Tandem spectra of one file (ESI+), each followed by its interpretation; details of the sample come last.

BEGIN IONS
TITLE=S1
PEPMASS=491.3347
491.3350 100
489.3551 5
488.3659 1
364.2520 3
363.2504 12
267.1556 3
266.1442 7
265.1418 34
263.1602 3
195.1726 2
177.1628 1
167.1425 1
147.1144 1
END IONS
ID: Ion formula C27H48NaO6+; adduct and structure open. A better scan would help confirm this. Retention time: 5.8 min.

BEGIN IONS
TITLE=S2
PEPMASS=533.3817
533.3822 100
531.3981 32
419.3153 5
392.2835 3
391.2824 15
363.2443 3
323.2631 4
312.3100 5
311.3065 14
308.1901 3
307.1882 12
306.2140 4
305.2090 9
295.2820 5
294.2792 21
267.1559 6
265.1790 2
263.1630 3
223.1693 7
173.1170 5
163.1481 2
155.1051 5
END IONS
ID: By mass alone: 173.1170 C9H17O3+, 163.1481 C12H19+. No confident formula. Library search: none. Retention time: 6.1 min.

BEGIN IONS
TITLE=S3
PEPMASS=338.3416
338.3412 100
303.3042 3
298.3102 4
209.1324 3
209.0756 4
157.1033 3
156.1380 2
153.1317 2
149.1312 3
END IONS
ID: Tentatively the lipid FA 22:1 amide (C22H43NO, [M+H]+). Retention time: 6.2 min.
Peak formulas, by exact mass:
149.1312 = C11H17+
156.1380 = C9H18NO+
298.3102 = C19H40NO+
303.3042 = C22H39+
338.3412 = C22H44NO+ precursor

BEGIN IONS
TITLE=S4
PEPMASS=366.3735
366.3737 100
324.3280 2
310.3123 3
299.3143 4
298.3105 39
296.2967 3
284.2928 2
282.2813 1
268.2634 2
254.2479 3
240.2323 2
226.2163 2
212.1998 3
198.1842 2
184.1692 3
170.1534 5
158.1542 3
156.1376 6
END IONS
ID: Ion C24H48NO+, likely [M+H]+ of C24H47NO; structure open. Retention time: 6.5 min.
Structure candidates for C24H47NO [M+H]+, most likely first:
CCCCCCCCCCCCCCCCCCC(=O)NC1CCCC1 (in silico) (0.15)
amylamine-C19:1, CCCCCCCCC=CCCCCCCCCC(=O)NCCCCC (0.09)
not listed (0.76)
Peak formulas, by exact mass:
156.1376 = C9H18NO+
158.1542 = C9H20NO+
170.1534 = C10H20NO+
184.1692 = C11H22NO+
198.1842 = C12H24NO+
212.1998 = C13H26NO+
226.2163 = C14H28NO+
240.2323 = C15H30NO+
254.2479 = C16H32NO+
268.2634 = C17H34NO+
298.3105 = C19H40NO+
366.3737 = C24H48NO+ precursor

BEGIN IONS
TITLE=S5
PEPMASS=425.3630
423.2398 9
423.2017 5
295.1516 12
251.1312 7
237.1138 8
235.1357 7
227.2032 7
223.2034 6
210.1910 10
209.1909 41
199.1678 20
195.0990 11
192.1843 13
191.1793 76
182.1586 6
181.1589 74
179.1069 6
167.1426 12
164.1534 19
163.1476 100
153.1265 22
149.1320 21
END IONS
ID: Ion C26H49O4+, likely [M+H]+ of C26H48O4; structure open. A better scan would help confirm this. Retention time: 6.0 min.
Structure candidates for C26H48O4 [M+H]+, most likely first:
3-tridec-12-enoyloxytridecanoic acid, C=CCCCCCCCCCCC(=O)OC(CCCCCCCCCC)CC(=O)O (0.27)
7-[(Z)-tridec-9-enoyl]oxytridecanoic acid, CCCC=CCCCCCCCC(=O)OC(CCCCCC)CCCCCC(=O)O (0.04)
not listed (0.69)
Peak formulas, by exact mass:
149.1320 = C11H17+
153.1265 = C10H17O+
163.1476 = C12H19+
167.1426 = C11H19O+
179.1069 = C11H15O2+
181.1589 = C12H21O+
191.1793 = C14H23+

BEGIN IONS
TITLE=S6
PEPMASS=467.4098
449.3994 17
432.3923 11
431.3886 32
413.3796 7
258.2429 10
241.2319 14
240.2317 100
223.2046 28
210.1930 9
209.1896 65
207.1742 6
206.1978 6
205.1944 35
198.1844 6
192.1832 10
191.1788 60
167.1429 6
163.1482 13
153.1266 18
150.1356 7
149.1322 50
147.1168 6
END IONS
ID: Ion C29H55O4+, likely [M+H]+ of C29H54O4; structure open. Likely class: Fatty Acyls. Retention time: 6.4 min.
Structure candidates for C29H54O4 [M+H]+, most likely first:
15-hydroxy pentadecanoic acid-C14:1, CCCCC=CCCCCCCCC(=O)OCCCCCCCCCCCCCCC(=O)O (0.21)
CCCCC=CCCCCCCCCC(=O)OCCCCCCCCCCCCCC(=O)O (in silico) (0.04)
not listed (0.75)
Peak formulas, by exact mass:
147.1168 = C11H15+
149.1322 = C11H17+
153.1266 = C10H17O+
163.1482 = C12H19+
167.1429 = C11H19O+
191.1788 = C14H23+
205.1944 = C15H25+
207.1742 = C14H23O+
209.1896 = C14H25O+
223.2046 = C15H27O+
431.3886 = C29H51O2+
449.3994 = C29H53O3+

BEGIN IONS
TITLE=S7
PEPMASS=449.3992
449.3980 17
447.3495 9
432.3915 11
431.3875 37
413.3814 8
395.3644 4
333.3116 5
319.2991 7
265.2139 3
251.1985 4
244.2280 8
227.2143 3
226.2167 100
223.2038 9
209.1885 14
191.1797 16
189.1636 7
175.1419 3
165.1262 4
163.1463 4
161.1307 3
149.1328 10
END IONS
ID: Ion formula C29H53O3+; adduct and structure open. Another ion of the same compound would help confirm this. Much of the strong signal is not assigned to this ion. Retention time: 6.4 min.

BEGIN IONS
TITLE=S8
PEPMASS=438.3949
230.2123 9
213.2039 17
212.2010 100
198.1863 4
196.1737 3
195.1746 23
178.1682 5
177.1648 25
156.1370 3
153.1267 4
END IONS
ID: Best ion formula, uncertain: C27H52NO3+. A better scan would help confirm this. Retention time: 5.9 min.
Peak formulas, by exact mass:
195.1746 = C13H23O+
212.2010 = C13H26NO+

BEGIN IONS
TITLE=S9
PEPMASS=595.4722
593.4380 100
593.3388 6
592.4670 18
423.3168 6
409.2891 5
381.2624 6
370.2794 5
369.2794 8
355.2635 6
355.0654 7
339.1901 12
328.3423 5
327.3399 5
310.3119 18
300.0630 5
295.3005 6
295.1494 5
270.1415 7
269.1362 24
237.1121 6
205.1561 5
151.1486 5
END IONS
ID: Best ion formula, uncertain: C39H63O4+. Much of the strong signal is not assigned to this ion. Retention time: 6.2 min.

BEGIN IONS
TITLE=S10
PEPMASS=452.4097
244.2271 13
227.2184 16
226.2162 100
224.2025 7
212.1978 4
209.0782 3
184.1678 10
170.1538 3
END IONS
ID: Tentatively the lipid Cer 28:2;O2 (C28H53NO3, [M+H]+). A better scan would help confirm this. Retention time: 6.2 min.
Peak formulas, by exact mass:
226.2162 = C14H28NO+
244.2271 = C14H30NO2+

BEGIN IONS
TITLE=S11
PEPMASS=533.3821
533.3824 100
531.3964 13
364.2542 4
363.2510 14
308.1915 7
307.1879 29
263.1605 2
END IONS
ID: Ion C30H54NaO6+, likely [M+Na]+ of C30H54O6; structure open. Retention time: 6.5 min.
Peak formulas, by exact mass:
263.1605 = C14H24NaO3+
307.1879 = C16H28NaO4+
363.2510 = C22H35O4+
533.3824 = C30H54NaO6+ precursor

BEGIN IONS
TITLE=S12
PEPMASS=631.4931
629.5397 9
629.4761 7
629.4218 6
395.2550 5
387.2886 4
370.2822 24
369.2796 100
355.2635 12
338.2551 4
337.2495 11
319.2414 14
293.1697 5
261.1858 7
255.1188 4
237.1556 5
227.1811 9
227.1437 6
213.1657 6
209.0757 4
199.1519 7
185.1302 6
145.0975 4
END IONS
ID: Ion formula C39H67O6+; adduct and structure open. A better scan would help confirm this. Retention time: 6.2 min.

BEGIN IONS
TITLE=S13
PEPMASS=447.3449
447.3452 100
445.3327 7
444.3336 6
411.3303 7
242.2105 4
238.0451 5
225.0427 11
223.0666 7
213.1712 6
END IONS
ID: Ion formula C26H48NaO4+; adduct and structure open. Another ion of the same compound would help confirm this. Retention time: 6.1 min.

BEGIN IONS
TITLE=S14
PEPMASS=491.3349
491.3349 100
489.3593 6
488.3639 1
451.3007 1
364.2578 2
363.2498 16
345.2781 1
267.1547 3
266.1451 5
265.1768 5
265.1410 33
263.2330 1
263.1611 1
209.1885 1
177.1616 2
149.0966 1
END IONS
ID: Ion C27H48NaO6+, likely [M+Na]+ of C27H48O6; structure open. A better scan would help confirm this. Retention time: 5.8 min.
Peak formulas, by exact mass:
263.1611 = C14H24NaO3+
263.2330 = C16H32NaO+
265.1410 = C13H22NaO4+
265.1768 = C14H26NaO3+
345.2781 = C23H37O2+
363.2498 = C20H36NaO4+
491.3349 = C27H48NaO6+ precursor

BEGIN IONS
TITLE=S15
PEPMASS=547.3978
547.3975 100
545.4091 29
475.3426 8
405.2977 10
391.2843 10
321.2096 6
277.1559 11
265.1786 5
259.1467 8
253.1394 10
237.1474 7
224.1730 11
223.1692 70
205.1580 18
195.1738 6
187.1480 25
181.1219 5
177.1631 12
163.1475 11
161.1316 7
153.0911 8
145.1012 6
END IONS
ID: By mass alone: 163.1475 C12H19+, 161.1316 C12H17+, 153.0911 C9H13O2+, 145.1012 C11H13+. No confident formula. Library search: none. Retention time: 6.3 min.

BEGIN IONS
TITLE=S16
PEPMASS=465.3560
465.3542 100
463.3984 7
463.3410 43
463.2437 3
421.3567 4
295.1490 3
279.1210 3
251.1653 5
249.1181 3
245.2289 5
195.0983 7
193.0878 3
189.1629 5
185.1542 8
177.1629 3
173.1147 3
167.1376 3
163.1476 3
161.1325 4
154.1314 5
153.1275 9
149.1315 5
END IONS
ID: By mass alone: 163.1476 C12H19+, 161.1325 C12H17+, 153.1275 C10H17O+. Candidate ion formulas, none certain: C28H49O5+ (37% of fragment height). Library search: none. Retention time: 5.9 min.

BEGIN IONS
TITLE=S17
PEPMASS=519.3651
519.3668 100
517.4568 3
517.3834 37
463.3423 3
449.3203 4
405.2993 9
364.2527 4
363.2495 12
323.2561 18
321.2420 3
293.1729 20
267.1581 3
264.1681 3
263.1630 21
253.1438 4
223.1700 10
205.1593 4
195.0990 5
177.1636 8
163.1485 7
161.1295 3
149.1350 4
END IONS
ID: No confident formula. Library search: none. Retention time: 5.9 min.

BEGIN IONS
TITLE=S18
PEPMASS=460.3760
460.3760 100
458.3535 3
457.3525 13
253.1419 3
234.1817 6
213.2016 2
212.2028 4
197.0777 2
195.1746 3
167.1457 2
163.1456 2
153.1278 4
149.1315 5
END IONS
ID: Best ion formula, uncertain: C27H51NNaO3+. Another ion of the same compound would help confirm this. Retention time: 6.1 min.

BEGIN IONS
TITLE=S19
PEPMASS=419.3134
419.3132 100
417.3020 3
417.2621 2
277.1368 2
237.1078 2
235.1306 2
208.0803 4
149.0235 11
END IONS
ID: Best ion formula, uncertain: C24H44NaO4+. Retention time: 6.1 min.

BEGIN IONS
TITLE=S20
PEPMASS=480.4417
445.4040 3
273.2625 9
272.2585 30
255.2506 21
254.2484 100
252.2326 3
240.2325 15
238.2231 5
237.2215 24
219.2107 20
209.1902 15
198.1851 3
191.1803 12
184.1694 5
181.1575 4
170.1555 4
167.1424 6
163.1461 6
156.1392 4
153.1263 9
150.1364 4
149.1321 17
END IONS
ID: Ion C30H58NO3+, likely [M+H]+ of C30H57NO3; structure open. Retention time: 6.4 min.

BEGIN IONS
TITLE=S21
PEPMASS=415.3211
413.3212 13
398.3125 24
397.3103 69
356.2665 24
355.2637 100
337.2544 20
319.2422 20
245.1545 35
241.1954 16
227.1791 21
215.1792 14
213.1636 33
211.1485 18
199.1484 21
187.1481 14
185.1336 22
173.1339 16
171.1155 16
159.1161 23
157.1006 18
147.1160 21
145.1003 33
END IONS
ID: Ion formula C27H43O3+; adduct and structure open. Likely class: Steroids and steroid derivatives. Retention time: 5.9 min.
Peak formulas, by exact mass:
145.1003 = C11H13+
147.1160 = C11H15+
157.1006 = C12H13+
159.1161 = C12H15+
171.1155 = C13H15+
187.1481 = C14H19+
199.1484 = C15H19+
211.1485 = C16H19+
213.1636 = C16H21+
215.1792 = C16H23+
227.1791 = C17H23+
241.1954 = C18H25+
319.2422 = C24H31+
397.3103 = C27H41O2+

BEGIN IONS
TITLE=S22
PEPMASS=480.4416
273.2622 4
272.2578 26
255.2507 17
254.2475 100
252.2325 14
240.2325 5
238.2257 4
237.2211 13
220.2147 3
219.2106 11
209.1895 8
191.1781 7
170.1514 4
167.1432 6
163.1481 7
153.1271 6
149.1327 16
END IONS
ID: Ion C30H58NO3+, likely [M+H]+ of C30H57NO3; structure open. Retention time: 6.4 min.
Peak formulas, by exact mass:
149.1327 = C11H17+
153.1271 = C10H17O+
163.1481 = C12H19+
167.1432 = C11H19O+
191.1781 = C14H23+
209.1895 = C14H25O+
219.2106 = C16H27+
237.2211 = C16H29O+
240.2325 = C15H30NO+
252.2325 = C16H30NO+
254.2475 = C16H32NO+
272.2578 = C16H34NO2+

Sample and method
Mass spectrometer: maXis
Run type: standard
Material: synthetic acyl ester mixture with fatty acid C14:1
Method: LC-MS/MS, maXis Q-ToF, positive mode
Title: Synthetic mixtures of acyl esters
